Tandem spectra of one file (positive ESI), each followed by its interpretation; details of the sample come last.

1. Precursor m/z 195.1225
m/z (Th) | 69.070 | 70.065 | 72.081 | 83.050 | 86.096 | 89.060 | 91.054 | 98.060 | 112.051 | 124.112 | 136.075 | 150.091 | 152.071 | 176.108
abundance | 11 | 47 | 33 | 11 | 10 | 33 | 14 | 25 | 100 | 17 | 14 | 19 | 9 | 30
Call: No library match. Formula: undetermined. By mass alone: 124.112 C8H14N+, 91.054 C7H7+, 89.060 C4H9O2+, 86.096 C5H12N+, 72.081 C4H10N+, 70.065 C4H8N+. Retention time: 11.5 min.

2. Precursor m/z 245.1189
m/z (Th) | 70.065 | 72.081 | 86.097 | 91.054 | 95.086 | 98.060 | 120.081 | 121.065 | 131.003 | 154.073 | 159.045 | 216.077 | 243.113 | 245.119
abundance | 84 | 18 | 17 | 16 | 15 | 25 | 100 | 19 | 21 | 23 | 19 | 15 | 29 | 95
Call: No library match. Formula: undetermined. By mass alone: 95.086 C7H11+, 91.054 C7H7+, 86.097 C5H12N+. Retention time: 11.2 min.

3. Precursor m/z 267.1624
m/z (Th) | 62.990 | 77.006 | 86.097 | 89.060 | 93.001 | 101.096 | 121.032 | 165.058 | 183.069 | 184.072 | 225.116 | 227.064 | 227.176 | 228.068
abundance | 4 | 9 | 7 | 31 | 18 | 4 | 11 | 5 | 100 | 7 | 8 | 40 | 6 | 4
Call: Ion C12H27O4S+, likely [M+H]+ of C12H26O4S; structure open. (p = 0.85). Retention time: 11.6 min.
Annotated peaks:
- 62.990 CH3OS+
- 77.006 C2H5OS+
- 89.060 C4H9O2+
- 93.001 C2H5O2S+
- 121.032 C4H9O2S+
- 165.058 C6H13O3S+
- 183.069 C6H15O4S+ (C6H12 lost)
- 225.116 C9H21O4S+ (C3H6 lost)

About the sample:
Mass spectrometer: maXis
Preparation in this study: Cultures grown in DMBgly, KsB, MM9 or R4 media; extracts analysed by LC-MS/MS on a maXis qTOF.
Run details: run type: medium control; medium: R4
Dataset: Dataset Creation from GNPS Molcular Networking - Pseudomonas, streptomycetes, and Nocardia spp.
Keywords: paired omics, Pseudomonas, Nocardia, Streptomycetes
Repository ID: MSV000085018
